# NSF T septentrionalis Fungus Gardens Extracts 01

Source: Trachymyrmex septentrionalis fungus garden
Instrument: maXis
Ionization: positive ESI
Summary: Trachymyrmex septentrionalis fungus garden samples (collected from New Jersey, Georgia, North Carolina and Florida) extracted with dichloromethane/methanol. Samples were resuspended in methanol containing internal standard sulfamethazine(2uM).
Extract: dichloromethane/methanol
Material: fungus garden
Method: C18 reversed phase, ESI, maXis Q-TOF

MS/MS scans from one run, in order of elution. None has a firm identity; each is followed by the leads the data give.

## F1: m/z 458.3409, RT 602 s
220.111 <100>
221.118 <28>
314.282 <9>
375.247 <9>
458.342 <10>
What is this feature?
Candidate ion formulas, none certain: C25H49NO4P+ (score 0.09, explains 52%). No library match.

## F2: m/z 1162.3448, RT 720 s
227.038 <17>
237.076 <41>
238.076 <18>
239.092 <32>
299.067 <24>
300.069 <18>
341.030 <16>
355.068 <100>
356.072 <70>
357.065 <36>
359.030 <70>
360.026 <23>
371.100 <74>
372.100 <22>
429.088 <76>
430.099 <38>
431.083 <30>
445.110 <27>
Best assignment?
Reads as siloxane background ion. This scan alone may not settle the call. Confidence 0.93.

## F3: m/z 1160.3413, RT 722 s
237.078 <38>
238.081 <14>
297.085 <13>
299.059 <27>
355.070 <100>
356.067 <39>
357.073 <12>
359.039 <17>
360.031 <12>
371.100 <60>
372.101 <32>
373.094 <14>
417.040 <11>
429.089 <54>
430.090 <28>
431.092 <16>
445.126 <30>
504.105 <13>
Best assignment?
Reads as siloxane background ion. Confidence 0.95.

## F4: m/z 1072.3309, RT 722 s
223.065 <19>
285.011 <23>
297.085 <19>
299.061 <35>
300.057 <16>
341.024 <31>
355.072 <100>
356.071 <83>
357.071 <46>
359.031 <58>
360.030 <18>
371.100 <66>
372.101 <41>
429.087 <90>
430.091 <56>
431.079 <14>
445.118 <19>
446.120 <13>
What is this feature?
Reads as siloxane background ion. Confidence 0.95.

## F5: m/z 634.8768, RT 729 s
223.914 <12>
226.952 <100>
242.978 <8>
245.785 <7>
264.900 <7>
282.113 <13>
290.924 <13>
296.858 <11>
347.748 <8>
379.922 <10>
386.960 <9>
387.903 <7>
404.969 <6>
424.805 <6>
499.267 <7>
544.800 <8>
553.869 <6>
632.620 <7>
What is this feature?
Reads as inorganic or metal-containing ion. Confidence 0.65.
